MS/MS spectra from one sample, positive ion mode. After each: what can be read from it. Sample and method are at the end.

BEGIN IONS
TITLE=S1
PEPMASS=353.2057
77.0378 6 C6H5+
88.0259 6
115.0877 6
121.1057 6
124.0724 8
126.0862 7
136.0730 22
139.1020 6
143.0805 5 C6H11N2O2+
148.1140 5
155.1104 5
156.0762 5
159.1181 9
163.1414 6
164.0694 99 C9H10NO2+
165.0718 19
167.0959 5
182.0817 100 C12H10N2+•
183.0802 5 C13H11O+
195.1196 5
198.0500 5
207.1338 5 C8H19N2O4+
221.1461 8
226.0482 5
261.0426 5
263.1518 6 C18H19N2+ loss of H10O5
272.2068 5
304.1293 5
316.7109 5
318.1187 5
333.1714 8
340.1718 5
342.1270 10
351.1383 9
351.2119 7
351.2720 11
END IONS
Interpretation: Best ion formula, uncertain: C18H29N2O5+. (p = 0.58). RT 208 s.
Ranked candidates for C18H28N2O5 [M+H]+: 0.18 CC(C)(C)OC(=O)NC(C=CC(=O)OC1CCC1)CC1CCNC1=O | 0.04 Cc1cc(C)n(C)c(=O)c1C(=O)N(CC(C)C)C1COCC(O)C1O | 0.78 not listed

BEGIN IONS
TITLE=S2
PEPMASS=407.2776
141.0702 5 C11H9+
145.1029 8
147.1148 6
157.0995 11 C12H13+
169.1026 8
170.0621 5
171.1160 8 C13H15+
185.1285 10
187.1083 5
196.1269 11
197.1301 7
199.1487 5
203.1383 6
207.0664 6
211.1464 28 C16H19+
217.1290 5
227.1458 6
235.0602 19
237.1631 14
239.1779 5
252.1875 11
253.1927 19
255.1740 7
267.1705 6
270.1946 11 C19H26O+•
271.1702 15
271.1999 11
298.1835 5
335.2316 27
353.2469 84 C24H33O2+ loss of 3 H2O
354.2447 11
371.1971 8
371.2587 100 C24H35O3+ loss of 2 H2O
372.2670 16
389.2676 17 C24H37O4+ loss of H2O
405.2673 5
END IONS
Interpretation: Ion C24H39O5+, likely [M+H]+ of C24H38O5; structure open. A better scan would help confirm this. (p = 0.81). RT 201 s.
Ranked candidates for C24H38O5 [M+H]+: 0.06 3-alpha-7-beta-12-keto, CC(CCC(=O)O)C1CCC2C3C(O)CC4CC(O)CCC4(C)C3CC(=O)C12C | 0.04 7-Ketodeoxycholic acid, CC(CCC(=O)O)C1CCC2C3C(=O)CC4CC(O)CCC4(C)C3CC(O)C12C | 0.90 not listed

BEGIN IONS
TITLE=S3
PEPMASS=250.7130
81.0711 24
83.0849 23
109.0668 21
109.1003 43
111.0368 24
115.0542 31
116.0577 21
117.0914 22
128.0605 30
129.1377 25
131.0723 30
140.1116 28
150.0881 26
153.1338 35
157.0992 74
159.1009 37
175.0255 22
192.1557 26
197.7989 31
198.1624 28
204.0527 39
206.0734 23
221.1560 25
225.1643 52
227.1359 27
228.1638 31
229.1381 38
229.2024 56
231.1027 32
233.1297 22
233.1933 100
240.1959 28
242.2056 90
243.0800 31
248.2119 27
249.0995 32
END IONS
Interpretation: No confident formula. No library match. RT 211 s.

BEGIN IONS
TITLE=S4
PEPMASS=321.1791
83.0839 9
108.0810 24 C7H10N+
126.0918 29 C7H12NO+
136.0768 39
137.0783 9
138.0958 11
142.0058 6
148.0756 13 C9H10NO+
150.0660 8 C9H10O2+•
150.0942 30
151.0967 9
168.1006 75 C9H14NO2+
169.0998 8 C13H13+
177.8200 7
178.0843 73 C10H12NO2+
190.0824 5
196.0969 68 C10H14NO3+
197.0997 7
226.9922 6
233.1639 13 C14H21N2O+ loss of C3H4O3
234.1727 5
249.1304 5
261.1612 7
275.1730 7 C16H23N2O2+ loss of CH2O2
276.1827 6
281.1477 7 C14H21N2O4+ loss of C3H4
285.1688 6
293.1886 33
299.1378 6
302.1776 5
303.1674 47 C17H23N2O3+ loss of H2O
304.1692 23
312.1808 5
319.1198 6
319.1465 6
321.1794 100 C17H25N2O4+ precursor
END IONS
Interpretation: Ion C17H25N2O4+, likely [M+H]+ of C17H24N2O4; structure open. (p = 0.87). RT 204 s.

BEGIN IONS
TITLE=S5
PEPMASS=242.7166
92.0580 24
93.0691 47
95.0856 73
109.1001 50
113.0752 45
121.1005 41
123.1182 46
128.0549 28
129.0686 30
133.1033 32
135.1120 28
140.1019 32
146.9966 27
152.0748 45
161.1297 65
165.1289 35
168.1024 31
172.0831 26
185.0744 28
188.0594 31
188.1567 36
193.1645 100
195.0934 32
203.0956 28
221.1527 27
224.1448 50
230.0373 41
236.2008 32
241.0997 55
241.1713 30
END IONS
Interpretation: No confident formula. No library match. RT 209 s.

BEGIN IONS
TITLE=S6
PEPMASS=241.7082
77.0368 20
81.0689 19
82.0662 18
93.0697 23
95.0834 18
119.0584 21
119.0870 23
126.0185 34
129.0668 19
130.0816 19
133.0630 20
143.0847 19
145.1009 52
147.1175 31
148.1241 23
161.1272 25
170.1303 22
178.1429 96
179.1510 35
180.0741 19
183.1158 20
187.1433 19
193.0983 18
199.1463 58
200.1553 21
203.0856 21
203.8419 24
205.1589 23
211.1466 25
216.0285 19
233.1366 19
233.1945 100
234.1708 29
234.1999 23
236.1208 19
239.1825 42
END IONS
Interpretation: No confident formula. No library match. RT 213 s.

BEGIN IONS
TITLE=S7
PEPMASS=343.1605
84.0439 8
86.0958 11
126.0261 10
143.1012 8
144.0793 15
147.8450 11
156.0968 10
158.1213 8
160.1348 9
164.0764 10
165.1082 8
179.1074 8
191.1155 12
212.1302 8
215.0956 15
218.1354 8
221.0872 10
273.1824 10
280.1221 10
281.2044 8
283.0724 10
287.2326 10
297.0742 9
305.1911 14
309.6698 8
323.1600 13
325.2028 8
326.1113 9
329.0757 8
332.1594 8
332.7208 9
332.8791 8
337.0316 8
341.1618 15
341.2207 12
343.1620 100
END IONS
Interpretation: Best ion formula, uncertain: C17H24N2NaO4+. Another ion of the same compound would help confirm this. RT 206 s.

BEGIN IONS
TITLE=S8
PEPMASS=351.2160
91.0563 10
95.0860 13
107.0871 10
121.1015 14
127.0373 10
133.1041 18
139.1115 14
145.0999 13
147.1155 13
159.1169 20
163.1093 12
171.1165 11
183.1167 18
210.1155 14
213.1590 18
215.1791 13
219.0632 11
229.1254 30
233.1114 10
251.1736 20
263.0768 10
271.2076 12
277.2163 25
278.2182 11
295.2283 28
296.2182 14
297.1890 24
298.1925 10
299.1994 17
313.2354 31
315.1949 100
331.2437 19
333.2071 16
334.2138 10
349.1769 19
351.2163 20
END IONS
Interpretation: Ion C20H31O5+, likely [M+H]+ of C20H30O5; structure open. RT 202 s.

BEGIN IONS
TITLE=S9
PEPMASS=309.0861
164.1043 3
180.0782 4
205.0784 7
206.0842 19 C14H10N2+•
207.0883 8
221.0689 3
234.0762 9
235.0833 13
263.0288 4
263.0807 93 C16H11N2O2+ loss of CH2O2
264.0840 13
265.0894 3
281.0915 21 C16H13N2O3+ loss of CO
282.0937 5
291.0800 5
309.0874 100 C17H13N2O4+ precursor
END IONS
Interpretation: Tentatively Flazin, O=C(O)c1cc2c([nH]c3ccccc32)c(-c2ccc(CO)o2)n1 (C17H12N2O4, [M+H]+). Class: Harmala alkaloids. (p = 0.50). RT 214 s.
Ranked candidates for C17H12N2O4 [M+H]+: 0.50 Flazin, O=C(O)c1cc2c([nH]c3ccccc32)c(-c2ccc(CO)o2)n1 | 0.50 not listed

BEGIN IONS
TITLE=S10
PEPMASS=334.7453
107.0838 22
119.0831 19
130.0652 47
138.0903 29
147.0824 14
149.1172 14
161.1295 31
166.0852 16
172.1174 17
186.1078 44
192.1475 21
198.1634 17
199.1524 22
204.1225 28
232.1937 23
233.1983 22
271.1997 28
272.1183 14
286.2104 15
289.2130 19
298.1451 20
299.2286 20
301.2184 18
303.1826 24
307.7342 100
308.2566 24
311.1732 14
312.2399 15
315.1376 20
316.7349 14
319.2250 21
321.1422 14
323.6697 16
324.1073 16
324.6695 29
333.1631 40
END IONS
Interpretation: Mass differences fit H2O to 316.7349, HCN to 307.7342. Fragments with one fitting formula: 130.0652 C9H8N+. Possible markers: 130.0652 (indole methylene). No confident formula. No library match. RT 212 s.

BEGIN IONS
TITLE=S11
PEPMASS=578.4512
124.0723 2
154.0856 2 C8H12NO2+
159.0943 2
164.0636 2
171.1500 2
181.0482 1 C9H9O4+
182.1190 4
185.1312 1 C14H17+
186.1419 1
188.1738 2 C9H22N3O+
213.1257 1 C15H17O+
226.1078 3 C11H16NO4+
247.1328 2 C15H19O3+
250.1215 1 C17H16NO+
253.0780 2
283.2042 1 C20H27O+
387.7486 1
412.3183 2
430.3343 4 C30H42N2+•
431.3358 2
447.3663 1
448.2726 1
448.3384 19 C27H46NO4+
449.3448 6 C27H47NO4+•
450.3421 4
461.2788 2
506.9226 1
512.2005 1
539.2623 1
542.4443 2
560.4282 3
561.4186 2
575.3234 2
576.2877 5
576.3517 3
578.4525 100 C33H60N3O5+ precursor
END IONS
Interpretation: Best ion formula, uncertain: C33H60N3O5+. (p = 0.60). RT 211 s.
Ranked candidates for C33H59N3O5 [M+H]+: 0.18 CC(=O)NCCCCNCCCNC(=O)CCC(C)C1CCC2C3C(O)C(O)C4CC(O)CCC4(C)C3CCC12C | 0.82 not listed

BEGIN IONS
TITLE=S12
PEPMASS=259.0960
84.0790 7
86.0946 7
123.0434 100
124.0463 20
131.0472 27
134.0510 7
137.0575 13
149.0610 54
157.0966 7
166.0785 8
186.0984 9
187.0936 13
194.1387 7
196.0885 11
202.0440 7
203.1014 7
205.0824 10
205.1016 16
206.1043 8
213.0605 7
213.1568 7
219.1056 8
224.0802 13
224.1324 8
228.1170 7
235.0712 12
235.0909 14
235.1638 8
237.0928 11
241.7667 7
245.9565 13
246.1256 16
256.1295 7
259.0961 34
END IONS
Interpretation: Ion C15H15O4+, likely [M+H]+ of C15H14O4; structure open. RT 203 s.

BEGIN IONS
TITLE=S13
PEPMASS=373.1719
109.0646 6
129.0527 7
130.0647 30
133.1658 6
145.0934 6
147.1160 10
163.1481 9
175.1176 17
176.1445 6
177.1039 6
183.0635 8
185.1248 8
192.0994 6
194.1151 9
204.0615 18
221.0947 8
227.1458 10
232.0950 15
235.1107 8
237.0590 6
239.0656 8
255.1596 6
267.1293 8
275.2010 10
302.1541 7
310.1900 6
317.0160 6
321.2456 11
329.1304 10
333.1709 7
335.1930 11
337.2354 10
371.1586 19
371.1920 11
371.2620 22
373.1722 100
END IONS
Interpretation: Best ion formula, uncertain: C18H26N2NaO5+. Another ion of the same compound would help confirm this. RT 206 s.

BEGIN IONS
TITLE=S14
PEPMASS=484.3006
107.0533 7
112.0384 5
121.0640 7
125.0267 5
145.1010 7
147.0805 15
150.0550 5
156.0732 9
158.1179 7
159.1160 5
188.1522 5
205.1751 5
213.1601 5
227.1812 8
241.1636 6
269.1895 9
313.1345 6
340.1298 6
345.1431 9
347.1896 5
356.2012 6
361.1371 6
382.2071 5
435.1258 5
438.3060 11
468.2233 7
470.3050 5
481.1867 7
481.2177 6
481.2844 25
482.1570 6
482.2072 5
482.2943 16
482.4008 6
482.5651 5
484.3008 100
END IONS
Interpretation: Fragments with one fitting formula: 159.1160 C12H15+, 158.1179 C8H16NO2+, 145.1010 C11H13+, 112.0384 C5H6NO2+. No confident formula. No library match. RT 206 s.

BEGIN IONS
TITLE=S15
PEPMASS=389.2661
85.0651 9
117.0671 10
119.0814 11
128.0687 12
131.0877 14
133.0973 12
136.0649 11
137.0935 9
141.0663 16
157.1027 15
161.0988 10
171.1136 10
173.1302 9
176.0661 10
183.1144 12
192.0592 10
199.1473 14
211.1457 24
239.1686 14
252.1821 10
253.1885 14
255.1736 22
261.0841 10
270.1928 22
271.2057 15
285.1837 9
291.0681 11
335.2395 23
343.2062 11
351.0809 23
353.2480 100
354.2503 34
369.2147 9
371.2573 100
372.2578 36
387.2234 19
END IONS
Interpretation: Ion formula C24H37O4+; adduct and structure open. RT 200 s.

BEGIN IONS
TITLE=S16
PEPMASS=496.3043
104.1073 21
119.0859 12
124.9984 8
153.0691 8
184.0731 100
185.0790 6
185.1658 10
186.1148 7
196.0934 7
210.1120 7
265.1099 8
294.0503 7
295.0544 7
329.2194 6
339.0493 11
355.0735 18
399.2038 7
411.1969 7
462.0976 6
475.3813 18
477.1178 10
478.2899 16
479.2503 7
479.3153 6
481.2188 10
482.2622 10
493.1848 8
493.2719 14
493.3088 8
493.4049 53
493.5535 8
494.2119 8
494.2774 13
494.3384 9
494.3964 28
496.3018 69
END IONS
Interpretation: Ion C23H47NO8P+, likely [M+H]+ of C23H46NO8P; structure open. RT 211 s.

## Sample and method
Organism: Mus musculus
Acquired on: Bruker impact HD (Q-TOF)
Preparation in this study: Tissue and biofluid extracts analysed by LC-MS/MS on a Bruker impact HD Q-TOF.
This injection: treatment: saline (vehicle control); material: feces; time: embryonic day 17.5
Title: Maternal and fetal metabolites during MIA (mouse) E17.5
